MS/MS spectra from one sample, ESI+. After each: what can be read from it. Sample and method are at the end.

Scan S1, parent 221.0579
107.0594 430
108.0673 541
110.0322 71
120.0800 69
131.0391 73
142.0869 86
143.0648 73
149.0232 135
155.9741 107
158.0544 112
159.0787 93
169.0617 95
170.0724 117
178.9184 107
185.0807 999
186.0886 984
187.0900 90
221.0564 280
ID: Mass differences fit HCl to 185.0807. Likely formula C10H9ClN4 ([M+H]+, ion C10H10ClN4+). Retention time: 0.6 min.
Candidates for C10H9ClN4 [M+H]+, with the chance of each: 22% 4-N-(6-chloropyridazin-3-yl)benzene-1,4-diamine, Nc1ccc(Nc2ccc(Cl)nn2)cc1; 78% none of these

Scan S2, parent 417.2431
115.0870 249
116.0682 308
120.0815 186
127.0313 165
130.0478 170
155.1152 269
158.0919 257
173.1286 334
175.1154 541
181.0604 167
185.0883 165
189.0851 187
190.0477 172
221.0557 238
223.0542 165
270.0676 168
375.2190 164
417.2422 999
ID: Likely formula C17H32N6O6 ([M+H]+, ion C17H33N6O6+). Likely class: Polypeptides. A better scan would help confirm this. Retention time: 0.7 min.

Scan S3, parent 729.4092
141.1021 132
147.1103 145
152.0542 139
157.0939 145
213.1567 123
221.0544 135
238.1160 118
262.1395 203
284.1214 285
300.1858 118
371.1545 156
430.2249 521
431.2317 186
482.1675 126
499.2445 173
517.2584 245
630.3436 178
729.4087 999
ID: Best ion formula, uncertain: C32H57N8O11+. A better scan would help confirm this. Retention time: 0.8 min.
Candidates for C32H56N8O11 [M+H]+, with the chance of each: 26% CC(C)CC(NC(=O)C(N)C(C)C)C(=O)NC(CO)C(=O)N1CCCC1C(=O)NC(C)C(=O)NC(CC(=O)O)C(=O)NC(CCCCN)C(=O)O; 74% none of these

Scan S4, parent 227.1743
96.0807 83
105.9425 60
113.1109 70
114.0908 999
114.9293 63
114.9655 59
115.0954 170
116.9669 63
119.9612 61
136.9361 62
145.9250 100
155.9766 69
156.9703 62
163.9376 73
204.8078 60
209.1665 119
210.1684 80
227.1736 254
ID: Best ion formula, uncertain: C12H23N2O2+. Retention time: 0.9 min.

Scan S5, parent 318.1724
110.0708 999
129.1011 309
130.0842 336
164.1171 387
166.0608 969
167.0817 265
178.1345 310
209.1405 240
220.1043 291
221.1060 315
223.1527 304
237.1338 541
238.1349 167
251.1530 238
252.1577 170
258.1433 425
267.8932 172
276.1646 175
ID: Best ion formula, uncertain: C18H25ClN3+. Another ion of the same compound would help confirm this. Much of the strong signal is not assigned to this ion. Retention time: 1.5 min.

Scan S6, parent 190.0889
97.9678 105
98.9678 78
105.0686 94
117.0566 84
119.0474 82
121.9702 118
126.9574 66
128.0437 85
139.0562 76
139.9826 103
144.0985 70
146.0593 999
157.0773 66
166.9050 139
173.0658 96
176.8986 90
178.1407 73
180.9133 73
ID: Best ion formula, uncertain: C8H16NO2S+. The call may need more than this one scan. Much of the strong signal is not assigned to this ion. Retention time: 1.7 min.

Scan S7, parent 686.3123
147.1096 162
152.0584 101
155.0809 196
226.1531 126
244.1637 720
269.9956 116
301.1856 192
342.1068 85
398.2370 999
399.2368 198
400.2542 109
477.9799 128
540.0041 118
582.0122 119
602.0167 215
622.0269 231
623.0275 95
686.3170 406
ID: Likely formula C29H47N7O10S ([M+H]+, ion C29H48N7O10S+). A better scan would help confirm this. Retention time: 2.1 min.
Candidates for C29H47N7O10S [M+H]+, with the chance of each: 17% CSCCC(NC(C)=O)C(=O)NC(CC(=O)O)C(=O)N1CCCC1C(=O)NCC(=O)N1CCCC1C(=O)NC(CCCCN)C(=O)O (in silico); 83% none of these

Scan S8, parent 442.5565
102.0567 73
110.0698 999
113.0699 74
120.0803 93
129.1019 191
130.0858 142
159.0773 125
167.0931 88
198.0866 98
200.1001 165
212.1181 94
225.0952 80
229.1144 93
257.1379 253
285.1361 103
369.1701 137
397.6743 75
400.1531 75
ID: Formula: undetermined. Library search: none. Retention time: 2.8 min.

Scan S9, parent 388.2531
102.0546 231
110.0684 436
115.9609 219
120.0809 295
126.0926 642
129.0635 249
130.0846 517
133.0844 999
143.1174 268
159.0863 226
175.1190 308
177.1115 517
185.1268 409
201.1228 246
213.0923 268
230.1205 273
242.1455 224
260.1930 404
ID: Best ion formula, uncertain: C16H38NO9+. A better scan would help confirm this. Much of the strong signal is not assigned to this ion. Retention time: 2.9 min.

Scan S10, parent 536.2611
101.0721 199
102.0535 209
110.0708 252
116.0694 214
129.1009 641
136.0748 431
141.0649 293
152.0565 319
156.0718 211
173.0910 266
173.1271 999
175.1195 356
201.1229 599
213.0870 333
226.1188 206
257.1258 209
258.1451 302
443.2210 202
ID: By mass alone: 116.0694 C5H10NO2+, 102.0535 C4H8NO2+. Formula: undetermined. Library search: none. Retention time: 2.9 min.

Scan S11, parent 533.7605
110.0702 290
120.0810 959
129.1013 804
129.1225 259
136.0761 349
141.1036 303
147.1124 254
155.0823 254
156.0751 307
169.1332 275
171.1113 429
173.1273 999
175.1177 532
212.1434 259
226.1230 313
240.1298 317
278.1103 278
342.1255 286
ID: By mass alone: 136.0761 C8H10NO+. Formula: undetermined. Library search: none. Retention time: 3.0 min.

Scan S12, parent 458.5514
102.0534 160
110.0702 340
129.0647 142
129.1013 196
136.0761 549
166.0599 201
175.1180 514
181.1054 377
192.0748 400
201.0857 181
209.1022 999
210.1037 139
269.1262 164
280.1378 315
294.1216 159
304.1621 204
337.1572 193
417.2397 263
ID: By mass alone: 136.0761 C8H10NO+, 102.0534 C4H8NO2+. Formula: undetermined. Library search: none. Retention time: 3.0 min.

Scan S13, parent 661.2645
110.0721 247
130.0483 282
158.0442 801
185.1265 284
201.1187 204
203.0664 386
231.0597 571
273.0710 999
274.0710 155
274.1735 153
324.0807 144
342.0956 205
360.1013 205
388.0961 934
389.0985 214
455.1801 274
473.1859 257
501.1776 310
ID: Best ion formula, uncertain: C26H41N6O14+. Retention time: 3.0 min.

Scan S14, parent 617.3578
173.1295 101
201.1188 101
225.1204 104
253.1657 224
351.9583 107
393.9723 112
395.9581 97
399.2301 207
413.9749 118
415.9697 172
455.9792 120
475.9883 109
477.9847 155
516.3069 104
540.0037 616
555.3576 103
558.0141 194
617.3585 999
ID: Likely formula C26H48N8O9 ([M+H]+, ion C26H49N8O9+). Retention time: 3.1 min.

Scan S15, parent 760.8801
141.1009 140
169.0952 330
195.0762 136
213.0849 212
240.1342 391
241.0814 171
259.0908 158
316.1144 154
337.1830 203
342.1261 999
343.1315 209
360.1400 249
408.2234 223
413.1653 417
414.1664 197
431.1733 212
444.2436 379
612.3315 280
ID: Formula: undetermined. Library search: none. Retention time: 3.1 min.

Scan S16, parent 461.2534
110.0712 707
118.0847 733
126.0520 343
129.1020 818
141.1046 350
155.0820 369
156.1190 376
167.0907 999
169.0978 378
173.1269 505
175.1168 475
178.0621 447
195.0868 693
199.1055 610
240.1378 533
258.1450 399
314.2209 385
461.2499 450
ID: By mass alone: 118.0847 C5H12NO2+. Formula candidates: C27H33N4O3+ (91% of fragment height). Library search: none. Retention time: 3.1 min.

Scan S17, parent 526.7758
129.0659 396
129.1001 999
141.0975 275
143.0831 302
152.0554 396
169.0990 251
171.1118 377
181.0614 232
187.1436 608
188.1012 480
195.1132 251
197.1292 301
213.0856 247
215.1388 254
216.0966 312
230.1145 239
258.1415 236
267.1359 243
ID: Formula: undetermined. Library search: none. Retention time: 3.1 min.

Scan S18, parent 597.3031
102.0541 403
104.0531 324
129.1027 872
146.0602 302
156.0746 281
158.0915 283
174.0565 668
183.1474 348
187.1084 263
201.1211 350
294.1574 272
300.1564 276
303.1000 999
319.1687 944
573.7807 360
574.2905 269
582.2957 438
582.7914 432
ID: By mass alone: 102.0541 C4H8NO2+. Formula candidates: C33H40F3N4O3+ (82% of fragment height). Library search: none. Retention time: 3.1 min.

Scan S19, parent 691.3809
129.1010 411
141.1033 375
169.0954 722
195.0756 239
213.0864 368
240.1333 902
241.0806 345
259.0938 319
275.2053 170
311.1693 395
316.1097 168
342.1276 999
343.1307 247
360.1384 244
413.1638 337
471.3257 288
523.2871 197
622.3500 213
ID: Formula: undetermined. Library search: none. Retention time: 3.1 min.

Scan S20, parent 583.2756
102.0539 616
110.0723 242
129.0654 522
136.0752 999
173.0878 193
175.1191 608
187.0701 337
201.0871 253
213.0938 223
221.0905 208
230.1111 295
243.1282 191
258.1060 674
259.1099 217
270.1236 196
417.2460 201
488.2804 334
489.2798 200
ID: By mass alone: 102.0539 C4H8NO2+. Formula: undetermined. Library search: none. Retention time: 3.2 min.

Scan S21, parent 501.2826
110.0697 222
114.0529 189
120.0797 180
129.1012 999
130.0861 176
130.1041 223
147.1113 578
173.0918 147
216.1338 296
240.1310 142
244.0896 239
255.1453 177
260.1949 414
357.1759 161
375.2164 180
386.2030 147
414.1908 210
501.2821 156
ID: By mass alone: 147.1113 C6H15N2O2+. Formula: undetermined. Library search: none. Retention time: 3.2 min.

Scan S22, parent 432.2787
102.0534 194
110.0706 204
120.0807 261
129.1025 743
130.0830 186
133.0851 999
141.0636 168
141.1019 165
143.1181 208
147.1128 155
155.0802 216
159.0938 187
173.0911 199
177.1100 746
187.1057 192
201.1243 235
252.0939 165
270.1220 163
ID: The ion is C18H42NO10+. A better scan would help confirm this. Much of the strong signal is not assigned to this ion. Retention time: 3.2 min.

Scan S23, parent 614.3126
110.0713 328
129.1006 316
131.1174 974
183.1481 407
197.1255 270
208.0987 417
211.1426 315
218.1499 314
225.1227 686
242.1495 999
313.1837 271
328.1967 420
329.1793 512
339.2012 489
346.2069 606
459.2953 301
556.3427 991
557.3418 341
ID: Formula: undetermined. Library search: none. Retention time: 3.3 min.

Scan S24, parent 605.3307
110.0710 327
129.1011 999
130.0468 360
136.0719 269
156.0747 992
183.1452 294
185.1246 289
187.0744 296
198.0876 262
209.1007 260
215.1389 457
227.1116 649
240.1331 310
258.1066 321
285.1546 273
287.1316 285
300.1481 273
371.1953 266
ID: Best ion formula, uncertain: C27H46N6NaO8+. Another ion of the same compound would help confirm this. Retention time: 3.3 min.

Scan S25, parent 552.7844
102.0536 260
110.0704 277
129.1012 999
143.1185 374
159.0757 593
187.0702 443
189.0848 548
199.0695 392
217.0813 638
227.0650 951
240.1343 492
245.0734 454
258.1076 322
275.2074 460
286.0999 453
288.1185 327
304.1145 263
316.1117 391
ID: By mass alone: 143.1185 C7H15N2O+, 102.0536 C4H8NO2+. Formula: undetermined. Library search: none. Retention time: 3.3 min.

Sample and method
Species: Homo sapiens
Mass spectrometer: maXis
Run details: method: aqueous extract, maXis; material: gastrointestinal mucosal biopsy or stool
Data set: Human dataset
